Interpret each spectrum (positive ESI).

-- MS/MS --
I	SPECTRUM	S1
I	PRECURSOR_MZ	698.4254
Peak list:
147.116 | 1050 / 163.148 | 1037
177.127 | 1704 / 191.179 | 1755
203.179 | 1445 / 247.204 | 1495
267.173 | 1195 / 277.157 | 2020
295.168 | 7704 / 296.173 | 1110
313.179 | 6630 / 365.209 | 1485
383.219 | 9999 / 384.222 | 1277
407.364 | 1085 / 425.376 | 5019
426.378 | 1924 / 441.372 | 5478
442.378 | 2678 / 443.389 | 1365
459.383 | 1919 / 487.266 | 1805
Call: By mass alone: 147.116 C11H15+. tR 735 s.

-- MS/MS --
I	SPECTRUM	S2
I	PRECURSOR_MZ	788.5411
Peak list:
86.102 | 263 / 125.004 | 202
184.073 | 9999 = C5H15NO4P+ / 185.079 | 323
788.537 | 4914 = C42H79NO10P+ precursor
Call: Best ion formula, uncertain: C42H79NO10P+. This spectrum alone may not be enough to confirm it. (p = 0.61). tR 722 s.

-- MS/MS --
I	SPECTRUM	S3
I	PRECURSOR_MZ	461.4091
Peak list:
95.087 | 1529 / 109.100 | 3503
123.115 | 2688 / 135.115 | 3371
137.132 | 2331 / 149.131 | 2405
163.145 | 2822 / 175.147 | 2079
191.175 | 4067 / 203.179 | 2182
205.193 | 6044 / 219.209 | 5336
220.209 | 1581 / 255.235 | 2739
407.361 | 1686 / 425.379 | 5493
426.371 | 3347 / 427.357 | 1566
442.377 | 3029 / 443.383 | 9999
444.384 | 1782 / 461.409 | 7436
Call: Best ion formula, uncertain: C29H53N2O2+. Another ion of the same compound would help confirm this. tR 721 s.

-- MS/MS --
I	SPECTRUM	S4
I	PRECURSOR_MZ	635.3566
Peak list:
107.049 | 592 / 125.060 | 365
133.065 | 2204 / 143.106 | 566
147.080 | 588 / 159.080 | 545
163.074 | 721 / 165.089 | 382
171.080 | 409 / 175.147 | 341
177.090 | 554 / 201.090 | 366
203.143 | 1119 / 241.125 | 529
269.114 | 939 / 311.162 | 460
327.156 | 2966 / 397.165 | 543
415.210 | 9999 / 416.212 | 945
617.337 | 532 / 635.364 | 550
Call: By mass alone: 143.106 C8H15O2+, 107.049 C7H7O+. tR 738 s.

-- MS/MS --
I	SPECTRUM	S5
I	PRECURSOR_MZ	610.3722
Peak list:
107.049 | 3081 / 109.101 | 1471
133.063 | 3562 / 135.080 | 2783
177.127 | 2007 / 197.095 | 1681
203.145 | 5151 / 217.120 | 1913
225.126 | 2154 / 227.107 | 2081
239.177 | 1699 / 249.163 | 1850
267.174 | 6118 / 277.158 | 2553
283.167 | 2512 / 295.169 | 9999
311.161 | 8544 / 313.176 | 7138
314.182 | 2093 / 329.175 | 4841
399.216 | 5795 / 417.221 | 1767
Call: By mass alone: 135.080 C9H11O+, 109.101 C8H13+, 107.049 C7H7O+. tR 721 s.

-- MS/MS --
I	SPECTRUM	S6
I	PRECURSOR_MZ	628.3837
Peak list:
151.111 | 2335 = C10H15O+ / 183.117 | 324
187.111 | 342 / 191.143 | 358
199.111 | 428 = C14H15O+ / 225.127 | 708 = C16H17O+
253.120 | 334 / 267.171 | 939
277.158 | 3486 = C20H21O+ / 278.164 | 417
295.168 | 9999 = C20H23O2+ / 296.170 | 1030
308.147 | 545 = C16H22NO5+ / 313.178 | 1758 = C20H25O3+
337.178 | 3667 = C22H25O3+ / 355.190 | 1499 = C22H27O4+
365.208 | 2346 = C24H29O3+ / 366.211 | 394
383.220 | 1089 = C24H31O4+ / 425.231 | 552 = C26H33O5+
443.240 | 3491 = C26H35O6+ / 444.242 | 411
Call: Best ion formula, uncertain: C36H54NO8+. (p = 0.56). tR 723 s.

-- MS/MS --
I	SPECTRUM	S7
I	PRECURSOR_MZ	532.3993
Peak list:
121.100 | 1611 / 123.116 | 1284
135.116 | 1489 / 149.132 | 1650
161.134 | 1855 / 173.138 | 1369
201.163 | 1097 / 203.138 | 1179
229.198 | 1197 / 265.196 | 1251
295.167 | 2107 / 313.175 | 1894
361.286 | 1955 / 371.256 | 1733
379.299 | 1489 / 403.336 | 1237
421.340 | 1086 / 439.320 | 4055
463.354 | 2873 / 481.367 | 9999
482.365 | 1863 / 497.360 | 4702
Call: C32H54NO5+; most likely C32H50O5 as [M+NH4]+. No structure assigned. tR 723 s.

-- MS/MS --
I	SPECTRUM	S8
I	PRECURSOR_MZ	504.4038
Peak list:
119.085 | 857 = C9H11+ / 123.117 | 976
135.114 | 814 / 147.117 | 1203
149.133 | 1193 / 159.115 | 989
161.133 | 1793 / 163.150 | 1518
175.150 | 916 / 187.149 | 839
191.178 | 1767 = C14H23+ / 201.165 | 1002
217.193 | 1621 = C16H25+ / 223.129 | 1515
245.222 | 874 / 291.232 | 960
441.367 | 874 / 443.354 | 709
451.350 | 1099 / 469.367 | 9999 = C31H49O3+
470.369 | 1927 / 487.374 | 3191 = C31H51O4+
Call: Composition C31H54NO4+; not identified further. A better scan would help confirm this. (p = 0.92). tR 722 s.

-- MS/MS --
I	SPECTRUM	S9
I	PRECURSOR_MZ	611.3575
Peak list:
93.066 | 500 / 107.050 | 764 = C7H7O+
121.101 | 1128 / 151.110 | 2571 = C10H15O+
159.080 | 621 = C11H11O+ / 177.128 | 1643
178.130 | 493 / 187.111 | 676 = C13H15O+
199.108 | 580 / 267.175 | 1594
277.157 | 3545 = C20H21O+ / 278.165 | 451
293.151 | 983 = C20H21O2+ / 295.168 | 9999 = C20H23O2+
296.169 | 1091 / 313.178 | 3464 = C20H25O3+
314.184 | 518 / 337.176 | 2119
355.191 | 1736 / 365.209 | 1665 = C24H29O3+
383.216 | 1698 / 443.242 | 1307 = C26H35O6+
Call: Best ion formula, uncertain: C36H51O8+. (p = 0.86). tR 728 s.

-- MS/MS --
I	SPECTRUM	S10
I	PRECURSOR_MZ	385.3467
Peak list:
95.085 | 407 = C7H11+ / 107.085 | 194 = C8H11+
109.100 | 508 = C8H13+ / 111.080 | 2583 = C7H11O+
111.116 | 158 = C8H15+ / 123.116 | 282 = C9H15+
135.116 | 812 = C10H15+ / 137.132 | 179 = C10H17+
149.132 | 242 = C11H17+ / 153.127 | 1904 = C10H17O+
163.147 | 186 = C12H19+ / 165.126 | 232 = C11H17O+
177.161 | 173 / 179.142 | 1064 = C12H19O+
193.159 | 208 = C13H21O+ / 203.179 | 163
205.195 | 1334 / 206.198 | 163
217.194 | 276 = C16H25+ / 219.208 | 175 = C16H27+
287.274 | 172 / 385.345 | 9999 = C27H45O+ precursor
Call: Best ion formula, uncertain: C27H45O+. (p = 0.52). tR 719 s.

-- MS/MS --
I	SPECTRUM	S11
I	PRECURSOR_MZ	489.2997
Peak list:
83.087 | 358 / 107.049 | 1963 = C7H7O+
177.127 | 9999 = C12H17O+ / 178.129 | 738
295.167 | 470 = C20H23O2+ / 473.357 | 238
489.297 | 1579 = C32H41O4+ precursor
Call: Best ion formula, uncertain: C32H41O4+. Another ion of the same compound would help confirm this. (p = 0.86). tR 731 s.

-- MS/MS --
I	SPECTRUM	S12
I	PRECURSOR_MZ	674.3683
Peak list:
95.049 | 1016 = C6H7O+ / 124.038 | 4995
133.101 | 874 / 151.111 | 9999 = C10H15O+
152.113 | 606 / 183.115 | 490 = C14H15+
249.164 | 446 / 267.171 | 924
277.158 | 7192 = C20H21O+ / 278.163 | 469
295.168 | 6284 = C20H23O2+ / 313.180 | 1360 = C23H23N+•
365.208 | 630 = C24H29O3+ / 383.219 | 606 = C24H31O4+
400.187 | 503 = C26H26NO3+ / 418.198 | 6542 = C26H28NO4+
419.197 | 807 / 436.210 | 954 = C26H30NO5+
488.240 | 1869 = C30H34NO5+ / 506.252 | 2051 = C30H36NO6+
586.313 | 3405 = C36H44NO6+ / 587.319 | 718
Call: Best ion formula, uncertain: C40H52NO8+. (p = 0.56). tR 748 s.

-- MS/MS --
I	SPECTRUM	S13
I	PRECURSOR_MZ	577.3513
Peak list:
107.050 | 933 / 107.085 | 1601 = C8H11+
117.070 | 507 = C9H9+ / 135.079 | 1365 = C9H11O+
149.096 | 698 = C10H13O+ / 159.079 | 394
163.075 | 9999 = C10H11O2+ / 163.109 | 1000
164.079 | 541 / 177.126 | 887 = C12H17O+
243.135 | 396 / 255.136 | 862 = C17H19O2+
267.173 | 1069 = C19H23O+ / 277.158 | 1847 = C20H21O+
285.182 | 392 / 295.168 | 4943 = C20H23O2+
296.171 | 485 / 313.178 | 6952 = C20H25O3+
314.184 | 1127 / 365.211 | 835
383.219 | 4755 = C24H31O4+ / 384.225 | 467
Call: Best ion formula, uncertain: C36H49O6+. (p = 0.80). tR 727 s.

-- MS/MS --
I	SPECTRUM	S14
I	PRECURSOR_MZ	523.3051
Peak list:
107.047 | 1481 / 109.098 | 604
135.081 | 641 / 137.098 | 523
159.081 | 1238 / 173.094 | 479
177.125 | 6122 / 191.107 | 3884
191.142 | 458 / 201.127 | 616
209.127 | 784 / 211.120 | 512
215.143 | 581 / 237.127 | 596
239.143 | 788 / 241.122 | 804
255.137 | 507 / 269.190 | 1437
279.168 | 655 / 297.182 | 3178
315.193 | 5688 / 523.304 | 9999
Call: Not annotated. tR 737 s.

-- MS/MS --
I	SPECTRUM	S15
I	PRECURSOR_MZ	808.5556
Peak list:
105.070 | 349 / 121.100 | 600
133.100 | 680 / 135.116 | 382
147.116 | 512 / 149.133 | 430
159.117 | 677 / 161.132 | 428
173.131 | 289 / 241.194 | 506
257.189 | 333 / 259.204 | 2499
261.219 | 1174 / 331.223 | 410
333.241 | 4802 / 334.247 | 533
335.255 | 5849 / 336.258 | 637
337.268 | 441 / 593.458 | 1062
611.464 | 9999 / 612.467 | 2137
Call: By mass alone: 159.117 C12H15+, 147.116 C11H15+. tR 747 s.

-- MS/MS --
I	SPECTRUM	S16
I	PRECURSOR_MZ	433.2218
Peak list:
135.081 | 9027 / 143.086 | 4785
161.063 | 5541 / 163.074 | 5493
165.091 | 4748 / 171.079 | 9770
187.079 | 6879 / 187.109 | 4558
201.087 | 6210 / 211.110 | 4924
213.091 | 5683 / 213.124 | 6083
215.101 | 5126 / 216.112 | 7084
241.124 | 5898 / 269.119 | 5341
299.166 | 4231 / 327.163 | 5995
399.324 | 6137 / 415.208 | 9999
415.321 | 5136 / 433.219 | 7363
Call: Best ion formula, uncertain: C24H33O7+. Another ion of the same compound would help confirm this. tR 740 s.

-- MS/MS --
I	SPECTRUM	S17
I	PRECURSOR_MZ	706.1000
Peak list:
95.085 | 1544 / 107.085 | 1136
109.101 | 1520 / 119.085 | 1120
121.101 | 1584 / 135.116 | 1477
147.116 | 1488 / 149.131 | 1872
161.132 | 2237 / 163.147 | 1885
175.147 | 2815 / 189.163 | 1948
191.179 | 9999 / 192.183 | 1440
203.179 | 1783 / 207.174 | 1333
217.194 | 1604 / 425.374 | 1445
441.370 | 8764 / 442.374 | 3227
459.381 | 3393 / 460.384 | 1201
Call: By mass alone: 163.147 C12H19+, 149.131 C11H17+, 147.116 C11H15+, 135.116 C10H15+, 119.085 C9H11+, 109.101 C8H13+, 107.085 C8H11+, 95.085 C7H11+. tR 749 s.

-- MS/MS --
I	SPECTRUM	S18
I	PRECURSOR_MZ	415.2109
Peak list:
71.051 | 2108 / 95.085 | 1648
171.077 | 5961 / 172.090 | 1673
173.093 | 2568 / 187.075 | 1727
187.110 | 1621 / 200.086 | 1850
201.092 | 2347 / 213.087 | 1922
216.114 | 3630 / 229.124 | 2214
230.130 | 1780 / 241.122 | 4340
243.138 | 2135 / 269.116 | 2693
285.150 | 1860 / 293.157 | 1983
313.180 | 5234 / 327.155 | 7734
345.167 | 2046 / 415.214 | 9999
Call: By mass alone: 95.085 C7H11+. tR 734 s.

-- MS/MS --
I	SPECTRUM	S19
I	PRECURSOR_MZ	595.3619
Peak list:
107.048 | 831 = C7H7O+ / 107.085 | 1485 = C8H11+
135.079 | 1496 = C9H11O+ / 149.095 | 522 = C10H13O+
159.082 | 462 / 163.075 | 9999 = C10H11O2+
163.109 | 994 / 164.078 | 518
177.127 | 744 = C12H17O+ / 199.111 | 407 = C14H15O+
225.125 | 395 / 253.119 | 464
255.137 | 1385 = C17H19O2+ / 267.172 | 969 = C19H23O+
277.159 | 564 / 295.168 | 4399 = C20H23O2+
296.170 | 453 / 313.179 | 6503 = C20H25O3+
314.181 | 693 / 365.210 | 791 = C24H29O3+
383.219 | 4057 = C24H31O4+ / 384.221 | 493
Call: Best ion formula, uncertain: C36H51O7+. Another ion of the same compound would help confirm this. (p = 0.60). tR 724 s.

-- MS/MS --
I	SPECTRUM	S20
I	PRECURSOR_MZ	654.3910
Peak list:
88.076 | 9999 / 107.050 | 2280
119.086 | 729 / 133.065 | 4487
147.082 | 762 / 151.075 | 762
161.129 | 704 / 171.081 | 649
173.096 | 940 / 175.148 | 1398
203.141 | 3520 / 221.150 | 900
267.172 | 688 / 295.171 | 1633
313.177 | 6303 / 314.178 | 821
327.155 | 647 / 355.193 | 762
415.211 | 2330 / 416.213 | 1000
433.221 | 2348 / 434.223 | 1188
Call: By mass alone: 151.075 C9H11O2+, 119.086 C9H11+, 88.076 C4H10NO+. tR 734 s.

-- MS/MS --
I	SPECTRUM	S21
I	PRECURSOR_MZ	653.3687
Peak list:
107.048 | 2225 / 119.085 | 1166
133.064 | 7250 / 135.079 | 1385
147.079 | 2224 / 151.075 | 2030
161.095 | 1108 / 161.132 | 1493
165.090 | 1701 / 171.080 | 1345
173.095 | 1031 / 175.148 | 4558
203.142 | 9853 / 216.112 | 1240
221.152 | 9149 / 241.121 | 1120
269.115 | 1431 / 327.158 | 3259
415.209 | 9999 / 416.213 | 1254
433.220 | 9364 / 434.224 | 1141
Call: By mass alone: 151.075 C9H11O2+, 119.085 C9H11+, 107.048 C7H7O+. Ranked ion formulas (unconfirmed): C38H53O9+ (94% of fragment height). tR 738 s.

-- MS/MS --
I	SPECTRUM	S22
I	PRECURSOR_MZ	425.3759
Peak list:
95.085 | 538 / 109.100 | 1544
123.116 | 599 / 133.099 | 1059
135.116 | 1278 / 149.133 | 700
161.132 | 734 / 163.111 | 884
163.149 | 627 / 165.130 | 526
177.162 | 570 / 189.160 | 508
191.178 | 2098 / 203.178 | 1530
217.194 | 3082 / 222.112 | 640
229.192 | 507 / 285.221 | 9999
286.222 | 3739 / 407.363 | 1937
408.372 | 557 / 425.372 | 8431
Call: Losses from the precursor: H2O to 407.363. By mass alone: 163.111 C11H15O+, 135.116 C10H15+, 123.116 C9H15+, 109.100 C8H13+, 95.085 C7H11+. tR 720 s.

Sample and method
Sample origin: Euphorbia amygdaloides
MS platform: Maxis II q-TOF
Preparation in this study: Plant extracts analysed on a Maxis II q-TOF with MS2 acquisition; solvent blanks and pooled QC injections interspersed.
Project: Various plant parts
Accession: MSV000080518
